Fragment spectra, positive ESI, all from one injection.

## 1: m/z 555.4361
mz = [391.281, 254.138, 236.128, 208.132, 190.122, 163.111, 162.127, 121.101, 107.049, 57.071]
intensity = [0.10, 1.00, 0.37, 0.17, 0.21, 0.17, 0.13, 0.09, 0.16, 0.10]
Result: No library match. Formula candidates: C31H59N2O6+ (score 0.54, explains 94%). Top candidate: [M+NH4]+ of C31H55NO6. Assuming C31H59N2O6+: fragments: 391.281 C19H39N2O6+, 254.138 C13H20NO4+, 236.128 C13H18NO3+, 190.122 C12H16NO+, 163.111 C11H15O+, 162.127 C11H16N+, 121.101 C9H13+, 107.049 C7H7O+, 57.071 C4H9+. Observed at 9.1 min.

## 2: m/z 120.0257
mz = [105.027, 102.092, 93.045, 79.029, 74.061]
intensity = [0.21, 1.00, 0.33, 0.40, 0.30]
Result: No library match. Formula: undetermined. Observed at 9.1 min.

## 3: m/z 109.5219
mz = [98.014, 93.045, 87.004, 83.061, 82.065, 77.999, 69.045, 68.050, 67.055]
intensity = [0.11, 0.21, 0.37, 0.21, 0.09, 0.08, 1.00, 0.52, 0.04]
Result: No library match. Formula: undetermined. Observed at 9.3 min.

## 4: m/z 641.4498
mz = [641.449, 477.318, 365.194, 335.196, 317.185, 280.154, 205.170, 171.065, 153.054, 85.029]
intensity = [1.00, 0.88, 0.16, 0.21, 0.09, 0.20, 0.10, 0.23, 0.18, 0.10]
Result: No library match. Formula: undetermined. Low-mass fragments fit 85.029 C4H5O2+. Observed at 9.1 min.

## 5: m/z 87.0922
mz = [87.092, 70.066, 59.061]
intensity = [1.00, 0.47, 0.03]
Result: Ion formula probably C4H11N2+. Observed at 9.0 min.
Ranked candidates for C4H10N2 [M+H]+: 3-iminobutan-2-amine, CC(=N)C(C)N (0.24); 2-methylcyclopropane-1,1-diamine, CC1CC1(N)N (0.07); something else (0.69)
Peak assignments: 59.061 = C2H7N2+ (C2H4 lost); 70.066 = C4H8N+ (NH3 lost); 87.092 = C4H11N2+ (precursor)

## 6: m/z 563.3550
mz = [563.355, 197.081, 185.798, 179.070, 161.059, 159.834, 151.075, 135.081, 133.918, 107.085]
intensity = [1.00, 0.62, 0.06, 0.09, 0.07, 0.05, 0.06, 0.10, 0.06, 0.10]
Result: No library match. Formula candidates: C30H52NaO8+ (score 0.20, explains 76%); C32H51O8+ (score 0.08, explains 76%). Low-mass fragments fit 135.081 C9H11O+, 107.085 C8H11+. Observed at 9.1 min.

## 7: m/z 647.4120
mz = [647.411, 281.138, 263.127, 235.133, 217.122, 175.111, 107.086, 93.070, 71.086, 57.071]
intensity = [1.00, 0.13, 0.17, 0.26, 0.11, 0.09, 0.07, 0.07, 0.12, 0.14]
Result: Ion formula probably C35H60NaO9+. A better scan would help confirm this. Observed at 9.2 min.
Peak assignments: 57.071 = C4H9+; 71.086 = C5H11+; 93.070 = C7H9+; 107.086 = C8H11+; 175.111 = C12H15O+; 217.122 = C14H17O2+; 235.133 = C14H19O3+; 281.138 = C15H21O5+; 647.411 = C35H60NaO9+ (precursor)

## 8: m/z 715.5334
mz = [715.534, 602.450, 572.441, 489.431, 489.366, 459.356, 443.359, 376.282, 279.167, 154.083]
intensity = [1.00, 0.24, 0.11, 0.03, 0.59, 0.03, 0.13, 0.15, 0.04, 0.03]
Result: Ion formula probably C39H72N4NaO6+. Observed at 9.2 min.
Peak assignments: 154.083 = C3H12N3O4+; 602.450 = C33H61N3NaO5+ (C6H11NO lost); 715.534 = C39H72N4NaO6+ (precursor)

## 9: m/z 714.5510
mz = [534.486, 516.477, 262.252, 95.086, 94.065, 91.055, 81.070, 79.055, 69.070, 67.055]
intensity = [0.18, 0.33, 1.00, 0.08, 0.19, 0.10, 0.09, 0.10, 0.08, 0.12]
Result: A weak lead: HexCer 34:2;O3, C40H75NO9, [M+H]+. Observed at 9.4 min.
Peak assignments: 67.055 = C5H7+; 69.070 = C5H9+; 79.055 = C6H7+; 81.070 = C6H9+; 91.055 = C7H7+; 94.065 = C6H8N+; 95.086 = C7H11+; 262.252 = C18H32N+; 516.477 = C34H62NO2+ (C6H14O7 lost)

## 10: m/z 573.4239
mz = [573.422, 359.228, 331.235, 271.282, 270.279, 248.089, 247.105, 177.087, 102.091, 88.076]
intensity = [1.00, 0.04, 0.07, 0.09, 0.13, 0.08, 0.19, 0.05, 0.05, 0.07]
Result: Ion formula probably C32H58N2NaO5+. Another ion of the same compound would help confirm this. Observed at 9.3 min.
Peak assignments: 88.076 = C4H10NO+; 102.091 = C5H12NO+; 177.087 = C6H13N2O4+; 247.105 = C11H16N2NaO3+; 248.089 = C11H15NNaO4+; 270.279 = C17H36NO+; 331.235 = C18H32N2NaO2+; 573.422 = C32H58N2NaO5+ (precursor)

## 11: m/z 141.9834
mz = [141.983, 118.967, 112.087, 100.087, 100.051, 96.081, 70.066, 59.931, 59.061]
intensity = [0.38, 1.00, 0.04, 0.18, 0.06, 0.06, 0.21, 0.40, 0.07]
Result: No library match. Formula: undetermined. Observed at 9.2 min.

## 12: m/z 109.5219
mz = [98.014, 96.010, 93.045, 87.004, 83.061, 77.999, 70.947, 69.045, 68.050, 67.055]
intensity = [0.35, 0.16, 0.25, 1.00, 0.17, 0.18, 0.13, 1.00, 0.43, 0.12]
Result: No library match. Formula: undetermined. Observed at 8.9 min.

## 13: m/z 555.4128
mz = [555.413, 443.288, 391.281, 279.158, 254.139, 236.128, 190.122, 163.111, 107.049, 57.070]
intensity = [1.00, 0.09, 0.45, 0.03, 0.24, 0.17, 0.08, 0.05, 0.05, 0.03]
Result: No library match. Formula candidates: C27H60N2O7P+ (score 0.09, explains 90%). Low-mass fragments fit 57.070 C4H9+. Observed at 9.2 min.

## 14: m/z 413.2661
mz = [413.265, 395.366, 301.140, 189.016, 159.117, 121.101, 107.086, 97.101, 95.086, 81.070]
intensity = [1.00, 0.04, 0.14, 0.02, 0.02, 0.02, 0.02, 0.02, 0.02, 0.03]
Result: Composition C24H38NaO4+; not identified further. Observed at 9.1 min.

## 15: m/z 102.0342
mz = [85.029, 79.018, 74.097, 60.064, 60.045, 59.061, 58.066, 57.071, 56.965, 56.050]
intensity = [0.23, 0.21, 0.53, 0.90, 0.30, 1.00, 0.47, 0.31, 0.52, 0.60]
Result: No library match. Formula: undetermined. Observed at 9.4 min.

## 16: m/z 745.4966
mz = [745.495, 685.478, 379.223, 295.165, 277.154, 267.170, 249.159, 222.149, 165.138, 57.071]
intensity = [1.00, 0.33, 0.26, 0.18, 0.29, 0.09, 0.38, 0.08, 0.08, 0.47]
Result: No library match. Formula: undetermined. Precursor loses C2H4O2 to 685.478. Low-mass fragments fit 165.138 C10H17N2+, 57.071 C4H9+. Observed at 9.4 min.

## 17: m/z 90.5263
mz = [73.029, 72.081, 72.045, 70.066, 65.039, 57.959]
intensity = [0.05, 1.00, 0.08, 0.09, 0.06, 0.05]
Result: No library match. Formula: undetermined. Observed at 9.1 min.

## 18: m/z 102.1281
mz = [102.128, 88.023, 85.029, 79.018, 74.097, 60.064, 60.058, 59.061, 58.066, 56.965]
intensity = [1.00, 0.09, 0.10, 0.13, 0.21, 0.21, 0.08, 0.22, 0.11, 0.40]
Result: Ion formula probably C6H16N+. Observed at 9.2 min.

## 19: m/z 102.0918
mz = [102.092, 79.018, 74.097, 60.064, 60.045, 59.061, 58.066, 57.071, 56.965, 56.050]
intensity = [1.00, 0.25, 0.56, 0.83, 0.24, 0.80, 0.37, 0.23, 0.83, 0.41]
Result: Composition C5H12NO+; not identified further. Observed at 9.3 min.

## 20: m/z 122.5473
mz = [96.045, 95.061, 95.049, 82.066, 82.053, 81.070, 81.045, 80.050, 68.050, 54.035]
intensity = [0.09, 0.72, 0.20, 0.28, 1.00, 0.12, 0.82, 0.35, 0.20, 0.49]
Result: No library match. Formula: undetermined. Observed at 9.3 min.

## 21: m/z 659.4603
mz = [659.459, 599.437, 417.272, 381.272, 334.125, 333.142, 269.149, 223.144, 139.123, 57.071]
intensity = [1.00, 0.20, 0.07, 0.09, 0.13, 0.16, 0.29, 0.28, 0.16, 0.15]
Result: Ion formula probably C36H64N2NaO7+. Observed at 9.1 min.
Peak assignments: 57.071 = C4H9+; 139.123 = C8H15N2+; 223.144 = C12H19N2O2+; 333.142 = C15H22N2NaO5+; 334.125 = C15H21NNaO6+; 381.272 = C19H38N2NaO4+; 417.272 = C22H38N2NaO4+; 659.459 = C36H64N2NaO7+ (precursor)

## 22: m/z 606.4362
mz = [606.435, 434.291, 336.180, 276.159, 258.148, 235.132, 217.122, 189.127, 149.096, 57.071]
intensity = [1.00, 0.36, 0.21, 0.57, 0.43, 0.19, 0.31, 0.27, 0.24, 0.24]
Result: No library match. Formula candidates: C35H60NO7+ (score 0.84, explains 89%). Assuming C35H60NO7+: fragment formulas: 434.291 C25H40NO5+, 336.180 C18H26NO5+, 276.159 C16H22NO3+, 258.148 C16H20NO2+, 217.122 C14H17O2+, 189.127 C13H17O+, 149.096 C10H13O+, 57.071 C4H9+. Observed at 9.3 min.

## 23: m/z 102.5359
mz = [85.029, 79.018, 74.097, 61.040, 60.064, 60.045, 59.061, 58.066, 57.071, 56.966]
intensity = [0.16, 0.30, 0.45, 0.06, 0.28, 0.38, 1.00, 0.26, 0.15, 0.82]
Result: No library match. Formula: undetermined. Observed at 9.1 min.

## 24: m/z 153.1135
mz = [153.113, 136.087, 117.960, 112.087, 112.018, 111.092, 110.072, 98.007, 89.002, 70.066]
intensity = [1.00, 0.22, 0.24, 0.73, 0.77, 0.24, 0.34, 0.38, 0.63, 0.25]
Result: Composition C7H13N4+; not identified further. Observed at 9.3 min.
Peak assignments: 70.066 = C4H8N+ (C3H5N3 lost); 110.072 = C5H8N3+ (C2H5N lost); 111.092 = C6H11N2+ (CH2N2 lost); 112.087 = C5H10N3+ (C2H3N lost); 136.087 = C7H10N3+ (NH3 lost); 153.113 = C7H13N4+ (precursor)

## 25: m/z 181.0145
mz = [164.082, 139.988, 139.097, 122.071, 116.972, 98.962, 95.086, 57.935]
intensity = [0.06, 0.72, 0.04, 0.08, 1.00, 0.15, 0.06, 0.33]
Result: Reads as inorganic or metal-containing ion. Observed at 9.0 min.

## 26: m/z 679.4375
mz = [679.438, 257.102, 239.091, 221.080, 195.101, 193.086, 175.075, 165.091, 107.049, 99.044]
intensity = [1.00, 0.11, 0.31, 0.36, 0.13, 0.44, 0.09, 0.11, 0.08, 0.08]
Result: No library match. Formula: undetermined. Low-mass fragments fit 99.044 C5H7O2+. Observed at 9.4 min.

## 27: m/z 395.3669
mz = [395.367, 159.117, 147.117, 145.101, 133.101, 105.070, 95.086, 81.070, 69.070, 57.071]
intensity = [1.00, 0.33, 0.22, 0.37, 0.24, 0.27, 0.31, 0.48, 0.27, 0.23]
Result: Likely formula C29H50O2 ([M+H-2H2O]+, ion C29H47+). Class: Steroids and steroid derivatives. Observed at 9.2 min.
Peak assignments: 57.071 = C4H9+; 69.070 = C5H9+; 81.070 = C6H9+; 95.086 = C7H11+; 105.070 = C8H9+; 133.101 = C10H13+; 145.101 = C11H13+; 147.117 = C11H15+; 159.117 = C12H15+; 395.367 = C29H47+ (precursor)

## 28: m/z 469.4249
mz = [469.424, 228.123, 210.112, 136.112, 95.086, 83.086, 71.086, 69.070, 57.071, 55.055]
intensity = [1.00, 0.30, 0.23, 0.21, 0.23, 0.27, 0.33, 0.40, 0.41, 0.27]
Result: Probably MG 26:1, C29H56O4, as [M+H]+. Observed at 9.1 min.
Peak assignments: 55.055 = C4H7+; 57.071 = C4H9+; 69.070 = C5H9+; 71.086 = C5H11+; 83.086 = C6H11+; 95.086 = C7H11+; 469.424 = C29H57O4+ (precursor)

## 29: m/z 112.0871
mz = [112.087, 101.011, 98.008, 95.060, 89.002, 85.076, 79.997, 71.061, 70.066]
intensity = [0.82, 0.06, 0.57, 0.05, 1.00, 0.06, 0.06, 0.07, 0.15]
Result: Likely formula C5H9N3 ([M+H]+, ion C5H10N3+). Some main peaks are unassigned, so the spectrum may be mixed. Observed at 9.2 min.

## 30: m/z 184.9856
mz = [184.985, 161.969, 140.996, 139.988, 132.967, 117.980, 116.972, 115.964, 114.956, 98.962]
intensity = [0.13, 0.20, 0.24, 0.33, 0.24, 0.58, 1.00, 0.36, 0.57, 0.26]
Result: Reads as inorganic or metal-containing ion. Observed at 9.2 min.

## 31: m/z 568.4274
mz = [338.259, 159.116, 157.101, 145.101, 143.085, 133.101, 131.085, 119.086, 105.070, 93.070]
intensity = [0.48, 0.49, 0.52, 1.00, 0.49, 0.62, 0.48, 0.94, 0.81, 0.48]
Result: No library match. Formula: undetermined. Low-mass fragments fit 159.116 C12H15+, 157.101 C12H13+, 145.101 C11H13+, 143.085 C11H11+, 133.101 C10H13+, 131.085 C10H11+, 119.086 C9H11+, 105.070 C8H9+, 93.070 C7H9+. Observed at 9.1 min.

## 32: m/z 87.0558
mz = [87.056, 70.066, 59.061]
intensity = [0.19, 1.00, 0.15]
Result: Ion formula probably C3H7N2O+. The call may need more than this one scan. Observed at 9.3 min.

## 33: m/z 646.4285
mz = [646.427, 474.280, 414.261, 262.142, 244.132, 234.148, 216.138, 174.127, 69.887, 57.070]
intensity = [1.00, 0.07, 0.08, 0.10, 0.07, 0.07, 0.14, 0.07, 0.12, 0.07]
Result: Likely formula C35H61NO8 ([M+Na]+, ion C35H61NNaO8+). A better scan would help confirm this. Observed at 9.2 min.
Peak assignments: 57.070 = C4H9+; 174.127 = C12H16N+; 216.138 = C14H18NO+; 234.148 = C14H20NO2+; 244.132 = C13H19NNaO2+; 262.142 = C13H21NNaO3+; 414.261 = C23H37NNaO4+; 646.427 = C35H61NNaO8+ (precursor)

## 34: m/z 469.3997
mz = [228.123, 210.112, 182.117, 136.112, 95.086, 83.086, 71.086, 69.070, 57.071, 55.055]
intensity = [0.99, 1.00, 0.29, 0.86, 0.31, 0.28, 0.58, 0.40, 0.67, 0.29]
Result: Ion formula probably C27H53N2O4+. Observed at 9.2 min.
Peak assignments: 55.055 = C4H7+; 57.071 = C4H9+; 69.070 = C5H9+; 71.086 = C5H11+; 83.086 = C6H11+; 95.086 = C7H11+; 136.112 = C9H14N+; 182.117 = C10H16NO2+; 210.112 = C11H16NO3+; 228.123 = C11H18NO4+

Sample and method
Mass spectrometer: Q Exactive Plus
Material: backyard soil
Extract: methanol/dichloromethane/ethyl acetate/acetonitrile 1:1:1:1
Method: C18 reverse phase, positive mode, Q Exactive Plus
Setting: city: Oklahoma City
State: OK
Dataset: Universtiy of Oklahoma USA soils 2019
